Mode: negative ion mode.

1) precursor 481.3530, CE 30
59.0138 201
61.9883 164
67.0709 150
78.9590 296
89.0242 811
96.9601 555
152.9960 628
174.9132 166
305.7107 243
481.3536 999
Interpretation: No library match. No formula scored well. Retention time: 12.3 min.

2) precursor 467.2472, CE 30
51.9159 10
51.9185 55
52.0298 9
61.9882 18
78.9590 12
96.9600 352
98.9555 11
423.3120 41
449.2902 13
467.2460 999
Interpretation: C25H39O6S-; most likely C25H40O6S as [M-H]-. No structure assigned. Retention time: 12.4 min.
Chance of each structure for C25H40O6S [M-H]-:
halisulfate 9, CC1CCC2C(=CCCC2(C)C)C1(C)CCC(CCCC1=CC(=O)OC1)COS(=O)(=O)O, p=43%
CC1CCC2C(=CCCC2(C)C)C1(C)CCC(CCCC1=CCOC1=O)COS(=O)(=O)O, p=6%
other, p=51%
Peak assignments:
96.9600: HO4S-
467.2460: C25H39O6S- (precursor)

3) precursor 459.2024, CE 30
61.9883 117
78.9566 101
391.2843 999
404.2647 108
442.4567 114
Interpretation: Tentative composition C25H31O8-. This scan alone may not settle the call. Retention time: 12.5 min.

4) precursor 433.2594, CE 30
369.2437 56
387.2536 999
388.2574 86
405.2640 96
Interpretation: Tentative composition C25H37O6-. Class: Steroids and steroid derivatives. Retention time: 12.5 min.
Peak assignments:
369.2437: C24H33O3- loss of CH2O2 + H2O
387.2536: C24H35O4- loss of CH2O2
405.2640: C24H37O5- loss of CO

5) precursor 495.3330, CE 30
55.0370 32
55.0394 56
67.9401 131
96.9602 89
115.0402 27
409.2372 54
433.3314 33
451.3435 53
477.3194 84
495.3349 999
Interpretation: Tentative composition C28H47O7-. This scan alone may not settle the call. Retention time: 12.5 min.

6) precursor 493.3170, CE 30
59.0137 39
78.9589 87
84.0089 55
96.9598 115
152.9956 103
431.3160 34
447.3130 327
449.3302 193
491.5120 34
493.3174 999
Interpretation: Tentative composition C28H45O7-. Retention time: 12.5 min.

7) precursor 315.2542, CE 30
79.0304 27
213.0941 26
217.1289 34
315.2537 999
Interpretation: Composition C18H35O4-; not identified further. Retention time: 12.6 min.

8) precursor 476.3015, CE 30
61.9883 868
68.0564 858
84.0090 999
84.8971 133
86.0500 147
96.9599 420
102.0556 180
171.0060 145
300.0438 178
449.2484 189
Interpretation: Tentative composition C27H42NO6-. This ion alone may not settle the call. Retention time: 12.6 min.

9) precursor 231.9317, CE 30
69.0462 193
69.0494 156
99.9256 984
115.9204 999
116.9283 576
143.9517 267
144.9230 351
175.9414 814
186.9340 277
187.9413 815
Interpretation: Likely inorganic or metal-containing ion. Retention time: 12.7 min.

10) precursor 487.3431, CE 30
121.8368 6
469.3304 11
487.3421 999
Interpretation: Composition C30H47O5-; not identified further. This scan alone may not settle the call. Retention time: 12.7 min.
Chance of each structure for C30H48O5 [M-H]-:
CC1(C2CCC3(C(=O)O)CCC4(C)C(CCC5C6(C)CCC(O)C(C)(CO)C6CCC54C)C23)CO1, p=10%
CC1(C)C(O)CCC2(C)C1CCC1(C)C2CCC2C3C(C(C=O)CO)CCC3(C(=O)O)CCC21C, p=5%
CC1CCC2(C(=O)O)CCC3(CO)C(=CCC4C5(C)CC(O)C(O)C(C)(C)C5CCC43C)C2C1C, p=4%
other, p=81%
Peak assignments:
469.3304: C30H45O4- loss of H2O
487.3421: C30H47O5- (precursor)

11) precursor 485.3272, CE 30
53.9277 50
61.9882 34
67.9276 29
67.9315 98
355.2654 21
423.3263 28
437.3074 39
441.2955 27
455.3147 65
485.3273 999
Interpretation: Tentative composition C30H45O5-. Retention time: 12.7 min.

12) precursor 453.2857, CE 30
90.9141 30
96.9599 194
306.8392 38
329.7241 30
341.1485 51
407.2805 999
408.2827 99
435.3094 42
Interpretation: Composition C25H41O7-; not identified further. This scan alone may not settle the call. Retention time: 12.8 min.
Peak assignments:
407.2805: C24H39O5- loss of CH2O2

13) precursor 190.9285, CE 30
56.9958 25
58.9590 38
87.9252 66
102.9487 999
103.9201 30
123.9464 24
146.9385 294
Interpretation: Likely inorganic or metal-containing ion. Retention time: 12.8 min.

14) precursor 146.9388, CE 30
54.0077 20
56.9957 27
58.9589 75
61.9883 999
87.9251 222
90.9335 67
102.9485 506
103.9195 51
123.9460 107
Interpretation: Likely inorganic or metal-containing ion. The spectrum may be mixed. Retention time: 12.8 min.

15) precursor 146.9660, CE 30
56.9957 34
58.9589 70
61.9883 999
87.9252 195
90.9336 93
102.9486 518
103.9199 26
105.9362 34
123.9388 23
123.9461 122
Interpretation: Likely inorganic or metal-containing ion. The spectrum may be mixed. Retention time: 12.8 min.

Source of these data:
Mass spectrometer: Thermo Scientific Q Exactive Plus
